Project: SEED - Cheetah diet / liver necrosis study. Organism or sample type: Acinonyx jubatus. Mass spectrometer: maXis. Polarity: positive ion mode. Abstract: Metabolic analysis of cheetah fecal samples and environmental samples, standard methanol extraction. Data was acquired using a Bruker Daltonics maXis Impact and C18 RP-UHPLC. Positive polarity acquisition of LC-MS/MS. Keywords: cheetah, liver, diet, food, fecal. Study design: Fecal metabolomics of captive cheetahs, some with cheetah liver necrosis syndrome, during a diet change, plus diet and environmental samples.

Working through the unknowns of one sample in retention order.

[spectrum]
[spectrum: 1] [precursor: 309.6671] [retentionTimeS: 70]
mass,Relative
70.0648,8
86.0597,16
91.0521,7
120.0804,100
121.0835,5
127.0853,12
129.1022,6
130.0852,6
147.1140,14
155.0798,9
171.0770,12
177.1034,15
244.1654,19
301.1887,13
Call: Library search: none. No confident formula. Low-mass fragments fit 86.0597 C4H8NO+, 70.0648 C4H8N+.

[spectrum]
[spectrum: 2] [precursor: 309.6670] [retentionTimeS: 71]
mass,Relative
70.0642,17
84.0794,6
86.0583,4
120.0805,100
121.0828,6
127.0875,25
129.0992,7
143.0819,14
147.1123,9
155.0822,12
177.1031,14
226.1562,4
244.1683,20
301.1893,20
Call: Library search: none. No confident formula. Low-mass fragments fit 84.0794 C5H10N+, 70.0642 C4H8N+.

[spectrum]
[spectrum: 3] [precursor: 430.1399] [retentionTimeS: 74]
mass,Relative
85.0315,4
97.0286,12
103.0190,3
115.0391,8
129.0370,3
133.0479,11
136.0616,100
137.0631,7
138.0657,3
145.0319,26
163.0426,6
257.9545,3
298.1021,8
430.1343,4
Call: Ion C16H24N5O7S+, likely [M+H]+ of C16H23N5O7S; structure open. Class: 5'-deoxyribonucleosides.
Assigned peaks: m/z 97.0286 C5H5O2+; m/z 115.0391 C5H7O3+; m/z 133.0479 C5H9O4+; m/z 145.0319 C6H9O2S+; m/z 163.0426 C6H11O3S+; m/z 430.1343 precursor
Possible structures for C16H23N5O7S [M+H]+ (probability): CSCC1OC(n2cnc3c(NC4OC(CO)C(O)C4O)ncnc32)C(O)C1O (in silico) 20%; none of these 80%

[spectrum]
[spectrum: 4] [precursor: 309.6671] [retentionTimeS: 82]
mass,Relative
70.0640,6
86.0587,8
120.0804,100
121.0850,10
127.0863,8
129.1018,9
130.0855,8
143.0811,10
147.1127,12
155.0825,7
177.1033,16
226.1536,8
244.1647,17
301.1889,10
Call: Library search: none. No confident formula. Low-mass fragments fit 86.0587 C4H8NO+, 70.0640 C4H8N+.

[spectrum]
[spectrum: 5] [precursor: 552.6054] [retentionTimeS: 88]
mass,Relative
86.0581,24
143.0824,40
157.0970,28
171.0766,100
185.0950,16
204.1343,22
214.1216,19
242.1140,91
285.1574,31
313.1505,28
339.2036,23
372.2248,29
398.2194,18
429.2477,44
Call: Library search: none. No confident formula. Low-mass fragments fit 86.0581 C4H8NO+.

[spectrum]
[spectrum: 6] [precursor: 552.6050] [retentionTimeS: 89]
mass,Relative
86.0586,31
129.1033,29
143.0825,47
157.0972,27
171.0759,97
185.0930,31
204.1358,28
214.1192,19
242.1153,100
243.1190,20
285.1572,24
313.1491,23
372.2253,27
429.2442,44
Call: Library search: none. No confident formula. Low-mass fragments fit 86.0586 C4H8NO+.

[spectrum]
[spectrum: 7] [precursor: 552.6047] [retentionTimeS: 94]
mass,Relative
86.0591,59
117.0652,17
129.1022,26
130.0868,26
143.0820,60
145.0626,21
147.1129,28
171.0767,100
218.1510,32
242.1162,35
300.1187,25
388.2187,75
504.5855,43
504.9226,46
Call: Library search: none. No confident formula. Low-mass fragments fit 86.0591 C4H8NO+.

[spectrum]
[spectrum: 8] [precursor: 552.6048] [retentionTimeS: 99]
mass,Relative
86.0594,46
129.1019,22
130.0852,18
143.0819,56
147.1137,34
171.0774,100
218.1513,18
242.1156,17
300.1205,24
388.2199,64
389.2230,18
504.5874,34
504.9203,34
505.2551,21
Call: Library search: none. No confident formula. Low-mass fragments fit 86.0594 C4H8NO+.

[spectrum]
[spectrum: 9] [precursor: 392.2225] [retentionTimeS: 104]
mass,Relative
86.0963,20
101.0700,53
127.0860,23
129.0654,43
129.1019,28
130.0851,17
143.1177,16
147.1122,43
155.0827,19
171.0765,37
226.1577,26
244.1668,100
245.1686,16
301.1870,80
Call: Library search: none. No confident formula. Low-mass fragments fit 101.0700 C4H9N2O+, 86.0963 C5H12N+.

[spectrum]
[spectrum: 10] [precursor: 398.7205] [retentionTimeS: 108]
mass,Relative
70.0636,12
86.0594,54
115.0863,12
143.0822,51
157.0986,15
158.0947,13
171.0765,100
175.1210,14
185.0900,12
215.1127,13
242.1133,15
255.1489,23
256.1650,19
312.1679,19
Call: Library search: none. No confident formula. Low-mass fragments fit 115.0863 C5H11N2O+, 86.0594 C4H8NO+, 70.0636 C4H8N+.

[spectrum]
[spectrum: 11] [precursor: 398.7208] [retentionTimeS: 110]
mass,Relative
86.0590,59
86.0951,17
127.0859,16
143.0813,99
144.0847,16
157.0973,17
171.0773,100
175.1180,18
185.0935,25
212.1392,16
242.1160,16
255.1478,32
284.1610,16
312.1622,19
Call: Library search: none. No confident formula. Low-mass fragments fit 86.0951 C5H12N+, 86.0590 C4H8NO+.

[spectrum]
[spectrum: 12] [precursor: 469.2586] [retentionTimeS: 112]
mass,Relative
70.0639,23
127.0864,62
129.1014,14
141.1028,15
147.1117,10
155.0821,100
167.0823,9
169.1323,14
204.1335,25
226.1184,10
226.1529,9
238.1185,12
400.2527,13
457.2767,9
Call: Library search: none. No confident formula. Low-mass fragments fit 70.0639 C4H8N+.

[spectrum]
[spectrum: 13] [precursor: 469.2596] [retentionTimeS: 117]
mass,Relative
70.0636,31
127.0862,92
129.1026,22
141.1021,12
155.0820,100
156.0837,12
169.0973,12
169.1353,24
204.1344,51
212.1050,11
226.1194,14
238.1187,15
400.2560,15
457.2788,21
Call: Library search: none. No confident formula. Low-mass fragments fit 70.0636 C4H8N+.

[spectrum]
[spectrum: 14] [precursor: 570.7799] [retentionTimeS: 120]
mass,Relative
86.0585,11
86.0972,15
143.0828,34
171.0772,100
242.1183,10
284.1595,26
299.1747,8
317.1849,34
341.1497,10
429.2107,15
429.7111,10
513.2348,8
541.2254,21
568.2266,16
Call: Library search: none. No confident formula. Low-mass fragments fit 86.0972 C5H12N+, 86.0585 C4H8NO+.

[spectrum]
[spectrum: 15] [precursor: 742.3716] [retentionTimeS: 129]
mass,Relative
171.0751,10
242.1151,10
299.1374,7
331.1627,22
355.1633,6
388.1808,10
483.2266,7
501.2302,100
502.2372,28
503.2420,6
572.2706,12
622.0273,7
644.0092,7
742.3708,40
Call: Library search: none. No confident formula.

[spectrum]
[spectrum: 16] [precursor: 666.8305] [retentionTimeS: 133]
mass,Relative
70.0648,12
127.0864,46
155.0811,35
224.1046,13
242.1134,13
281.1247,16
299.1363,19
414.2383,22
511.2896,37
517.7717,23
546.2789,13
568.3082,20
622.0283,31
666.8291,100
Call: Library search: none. No confident formula. Low-mass fragments fit 70.0648 C4H8N+.

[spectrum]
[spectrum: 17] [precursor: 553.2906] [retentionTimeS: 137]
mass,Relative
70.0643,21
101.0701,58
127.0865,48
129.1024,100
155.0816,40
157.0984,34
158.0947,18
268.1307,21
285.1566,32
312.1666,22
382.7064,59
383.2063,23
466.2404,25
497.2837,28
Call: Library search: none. No confident formula. Low-mass fragments fit 101.0701 C4H9N2O+, 70.0643 C4H8N+.

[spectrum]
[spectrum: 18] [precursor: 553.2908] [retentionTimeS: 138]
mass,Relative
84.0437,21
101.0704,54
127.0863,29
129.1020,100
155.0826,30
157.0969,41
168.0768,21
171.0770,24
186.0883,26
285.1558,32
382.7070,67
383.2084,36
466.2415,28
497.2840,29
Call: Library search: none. No confident formula. Low-mass fragments fit 101.0704 C4H9N2O+.

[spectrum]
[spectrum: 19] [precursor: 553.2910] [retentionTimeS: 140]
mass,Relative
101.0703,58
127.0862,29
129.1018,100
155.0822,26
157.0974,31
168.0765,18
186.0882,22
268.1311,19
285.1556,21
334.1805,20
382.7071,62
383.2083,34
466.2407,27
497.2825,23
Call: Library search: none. No confident formula. Low-mass fragments fit 101.0703 C4H9N2O+.

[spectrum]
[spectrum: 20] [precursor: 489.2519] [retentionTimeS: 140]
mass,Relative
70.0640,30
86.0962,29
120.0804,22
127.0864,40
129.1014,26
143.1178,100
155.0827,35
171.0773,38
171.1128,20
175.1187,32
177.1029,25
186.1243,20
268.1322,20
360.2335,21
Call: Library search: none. No confident formula. Low-mass fragments fit 86.0962 C5H12N+, 70.0640 C4H8N+.

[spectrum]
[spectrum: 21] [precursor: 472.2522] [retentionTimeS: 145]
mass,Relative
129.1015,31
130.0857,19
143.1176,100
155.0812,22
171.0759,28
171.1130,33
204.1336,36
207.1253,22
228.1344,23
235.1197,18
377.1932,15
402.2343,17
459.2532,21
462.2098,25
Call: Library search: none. No confident formula.

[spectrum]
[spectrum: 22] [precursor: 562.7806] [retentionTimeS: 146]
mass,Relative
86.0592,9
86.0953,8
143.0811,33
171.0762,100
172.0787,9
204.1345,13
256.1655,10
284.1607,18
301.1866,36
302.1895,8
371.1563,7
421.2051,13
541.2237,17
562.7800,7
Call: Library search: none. No confident formula. Low-mass fragments fit 86.0953 C5H12N+, 86.0592 C4H8NO+.

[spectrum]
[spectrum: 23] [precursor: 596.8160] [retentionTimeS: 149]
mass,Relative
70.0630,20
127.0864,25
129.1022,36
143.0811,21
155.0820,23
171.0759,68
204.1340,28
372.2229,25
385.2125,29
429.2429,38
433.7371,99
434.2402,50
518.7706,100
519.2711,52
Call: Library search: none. No confident formula. Precursor loses C6H6 to 518.7706. Low-mass fragments fit 70.0630 C4H8N+.

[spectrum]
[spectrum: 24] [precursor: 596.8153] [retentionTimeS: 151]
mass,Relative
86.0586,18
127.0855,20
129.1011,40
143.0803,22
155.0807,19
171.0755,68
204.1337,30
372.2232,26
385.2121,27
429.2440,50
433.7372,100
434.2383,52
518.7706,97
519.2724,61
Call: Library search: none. No confident formula. Precursor loses C6H6 to 518.7706. Low-mass fragments fit 86.0586 C4H8NO+.

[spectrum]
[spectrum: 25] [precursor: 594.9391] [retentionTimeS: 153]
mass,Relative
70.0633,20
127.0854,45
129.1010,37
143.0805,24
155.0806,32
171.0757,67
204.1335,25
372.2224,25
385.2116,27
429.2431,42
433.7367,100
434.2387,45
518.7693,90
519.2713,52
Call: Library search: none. No confident formula. Low-mass fragments fit 70.0633 C4H8N+.

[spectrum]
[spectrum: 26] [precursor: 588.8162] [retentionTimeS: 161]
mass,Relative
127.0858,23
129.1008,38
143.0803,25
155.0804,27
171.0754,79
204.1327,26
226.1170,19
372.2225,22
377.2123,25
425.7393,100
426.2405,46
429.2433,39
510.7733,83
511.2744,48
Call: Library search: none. No confident formula.

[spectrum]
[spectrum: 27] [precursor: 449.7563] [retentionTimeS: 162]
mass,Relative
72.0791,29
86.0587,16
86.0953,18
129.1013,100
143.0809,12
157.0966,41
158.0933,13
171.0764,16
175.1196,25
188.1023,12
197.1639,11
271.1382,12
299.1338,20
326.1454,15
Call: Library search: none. No confident formula. Low-mass fragments fit 86.0953 C5H12N+, 86.0587 C4H8NO+, 72.0791 C4H10N+.

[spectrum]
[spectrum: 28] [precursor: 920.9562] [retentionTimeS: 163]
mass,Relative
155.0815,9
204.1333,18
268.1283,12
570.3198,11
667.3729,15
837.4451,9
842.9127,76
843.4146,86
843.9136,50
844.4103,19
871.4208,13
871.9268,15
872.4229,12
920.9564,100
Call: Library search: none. No confident formula. Precursor loses C6H6 to 842.9127.

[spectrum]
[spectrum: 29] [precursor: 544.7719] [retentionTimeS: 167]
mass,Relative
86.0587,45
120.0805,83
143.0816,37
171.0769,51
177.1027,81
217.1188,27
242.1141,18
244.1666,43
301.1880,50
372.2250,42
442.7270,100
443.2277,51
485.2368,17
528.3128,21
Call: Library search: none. No confident formula. Low-mass fragments fit 86.0587 C4H8NO+.
